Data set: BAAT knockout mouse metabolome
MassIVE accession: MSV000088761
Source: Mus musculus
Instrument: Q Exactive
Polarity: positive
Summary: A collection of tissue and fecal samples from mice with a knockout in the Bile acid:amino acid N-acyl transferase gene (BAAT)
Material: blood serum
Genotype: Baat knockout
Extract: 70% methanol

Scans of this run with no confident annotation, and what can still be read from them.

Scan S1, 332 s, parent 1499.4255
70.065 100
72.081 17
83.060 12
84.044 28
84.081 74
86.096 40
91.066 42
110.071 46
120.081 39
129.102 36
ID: Small ions: 129.102 C6H13N2O+, 120.081 C8H10N+, 110.071 C5H8N3+, 86.096 C5H12N+, 84.081 C5H10N+, 84.044 C4H6NO+, 83.060 C4H7N2+, 72.081 C4H10N+, 70.065 C4H8N+.

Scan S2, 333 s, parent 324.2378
59.049 49 <C3H7O+>
87.044 9 <C4H7O2+>
89.060 100 <C4H9O2+>
91.064 30
91.070 8
101.060 10 <C5H9O2+>
103.075 24 <C5H11O2+>
133.086 79 <C6H13O3+>
147.101 15 <C7H15O3+>
191.128 22 <C9H19O4+>
ID: Likely formula C15H30O6 ([M+NH4]+, ion C15H34NO6+).

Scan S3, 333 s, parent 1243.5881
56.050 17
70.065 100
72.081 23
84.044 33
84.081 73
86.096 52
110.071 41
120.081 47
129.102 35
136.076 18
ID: Small ions: 129.102 C6H13N2O+, 120.081 C8H10N+, 110.071 C5H8N3+, 86.096 C5H12N+, 84.081 C5H10N+, 84.044 C4H6NO+, 72.081 C4H10N+, 70.065 C4H8N+, 56.050 C3H6N+.

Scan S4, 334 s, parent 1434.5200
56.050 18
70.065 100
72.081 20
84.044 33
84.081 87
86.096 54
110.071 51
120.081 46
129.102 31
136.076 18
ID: Small ions: 136.076 C8H10NO+, 129.102 C6H13N2O+, 120.081 C8H10N+, 110.071 C5H8N3+, 86.096 C5H12N+, 84.081 C5H10N+, 84.044 C4H6NO+, 72.081 C4H10N+, 70.065 C4H8N+, 56.050 C3H6N+.

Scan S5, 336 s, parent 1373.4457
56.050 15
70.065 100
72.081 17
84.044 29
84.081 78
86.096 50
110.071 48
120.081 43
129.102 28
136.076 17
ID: Small ions: 136.076 C8H10NO+, 129.102 C6H13N2O+, 120.081 C8H10N+, 110.071 C5H8N3+, 86.096 C5H12N+, 84.081 C5H10N+, 84.044 C4H6NO+, 72.081 C4H10N+, 70.065 C4H8N+, 56.050 C3H6N+.

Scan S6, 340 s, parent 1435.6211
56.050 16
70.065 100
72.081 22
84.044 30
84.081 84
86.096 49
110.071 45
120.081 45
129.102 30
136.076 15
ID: Small ions: 136.076 C8H10NO+, 129.102 C6H13N2O+, 120.081 C8H10N+, 110.071 C5H8N3+, 86.096 C5H12N+, 84.081 C5H10N+, 84.044 C4H6NO+, 72.081 C4H10N+, 70.065 C4H8N+, 56.050 C3H6N+.

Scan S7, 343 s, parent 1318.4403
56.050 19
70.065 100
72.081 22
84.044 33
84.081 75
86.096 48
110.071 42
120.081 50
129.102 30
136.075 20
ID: Small ions: 136.075 C8H10NO+, 129.102 C6H13N2O+, 120.081 C8H10N+, 110.071 C5H8N3+, 86.096 C5H12N+, 84.081 C5H10N+, 84.044 C4H6NO+, 72.081 C4H10N+, 70.065 C4H8N+, 56.050 C3H6N+.

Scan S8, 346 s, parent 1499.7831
70.065 100 <C4H8N+>
72.081 19 <C4H10N+>
84.044 30 <C4H6NO+>
84.081 93 <C5H10N+>
86.096 48 <C5H12N+>
91.064 38
110.071 51 <C5H8N3+>
120.081 43 <C8H10N+>
129.102 36 <C6H13N2O+>
136.076 16 <C8H10NO+>
ID: Likely formula C42H51N7O6 ([2M+H]+, ion C84H103N14O12+). Another ion of the same compound would help confirm this.

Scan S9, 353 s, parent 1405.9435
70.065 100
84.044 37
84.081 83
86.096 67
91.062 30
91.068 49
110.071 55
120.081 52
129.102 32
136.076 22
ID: Small ions: 136.076 C8H10NO+, 129.102 C6H13N2O+, 120.081 C8H10N+, 110.071 C5H8N3+, 86.096 C5H12N+, 84.081 C5H10N+, 84.044 C4H6NO+, 70.065 C4H8N+.

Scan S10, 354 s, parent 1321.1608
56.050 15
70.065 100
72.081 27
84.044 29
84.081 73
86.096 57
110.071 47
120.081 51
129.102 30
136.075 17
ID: Small ions: 136.075 C8H10NO+, 129.102 C6H13N2O+, 120.081 C8H10N+, 110.071 C5H8N3+, 86.096 C5H12N+, 84.081 C5H10N+, 84.044 C4H6NO+, 72.081 C4H10N+, 70.065 C4H8N+, 56.050 C3H6N+.

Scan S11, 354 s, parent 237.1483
59.049 11 <C3H7O+>
104.071 10
115.964 27
121.028 14 <C7H5O2+>
133.975 21
135.080 100 <C9H11O+>
149.060 25 <C9H9O2+ (C5H12O lost)>
181.086 84 <C10H13O3+ (C4H8 lost)>
219.139 10 <C14H19O2+ (H2O lost)>
237.148 14 <C14H21O3+ (precursor)>
ID: Composition C14H21O3+; not identified further. This scan alone may not settle the call.

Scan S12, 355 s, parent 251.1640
59.049 34 <C3H7O+>
81.070 27 <C6H9+>
91.064 72
95.085 21 <C7H11+>
149.096 22 <C10H13O+>
187.148 25 <C14H19+ (CH2O2 + H2O lost)>
205.159 19 <C14H21O+ (CH2O2 lost)>
215.143 25 <C15H19O+ (2 H2O lost)>
233.153 100 <C15H21O2+ (H2O lost)>
251.164 27 <C15H23O3+ (precursor)>
ID: Likely formula C15H22O3 ([M+H]+, ion C15H23O3+).
Chance of each structure for C15H22O3 [M+H]+: Curcumanolide D, C=C(C)C1CCC(C)C12C=C(C(C)(C)O)C(=O)O2 (6%); CC1CCCC23OC2C(=O)C(C(C)(C)O)=CC13C (5%); not listed (89%)

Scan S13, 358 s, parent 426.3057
59.049 56 <C3H7O+>
87.044 15 <C4H7O2+>
89.060 100 <C4H9O2+>
91.065 56
101.060 11 <C5H9O2+>
103.075 21 <C5H11O2+>
133.086 46 <C6H13O3+>
147.101 20 <C7H15O3+>
191.127 11 <C9H19O4+>
355.264 8
ID: Likely formula C20H40O8 ([M+NH4]+, ion C20H44NO8+).

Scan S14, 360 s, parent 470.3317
59.049 26 <C3H7O+>
73.028 12 <C3H5O2+>
87.044 14 <C4H7O2+>
89.060 100 <C4H9O2+>
101.060 5 <C5H9O2+>
103.075 10 <C5H11O2+>
133.086 39 <C6H13O3+>
147.102 9 <C7H15O3+>
177.112 9 <C8H17O4+>
191.127 6 <C9H19O4+>
ID: Likely formula C22H44O9 ([M+NH4]+, ion C22H48NO9+).
Chance of each structure for C22H44O9 [M+NH4]+: C=CCOCCOCCOCCOCCOCCOCCOCCOCCOC(C)C (16%); not listed (84%)

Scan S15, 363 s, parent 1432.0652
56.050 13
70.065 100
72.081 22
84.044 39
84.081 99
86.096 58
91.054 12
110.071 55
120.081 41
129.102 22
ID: Small ions: 129.102 C6H13N2O+, 120.081 C8H10N+, 110.071 C5H8N3+, 91.054 C7H7+, 86.096 C5H12N+, 84.081 C5H10N+, 84.044 C4H6NO+, 72.081 C4H10N+, 70.065 C4H8N+, 56.050 C3H6N+.
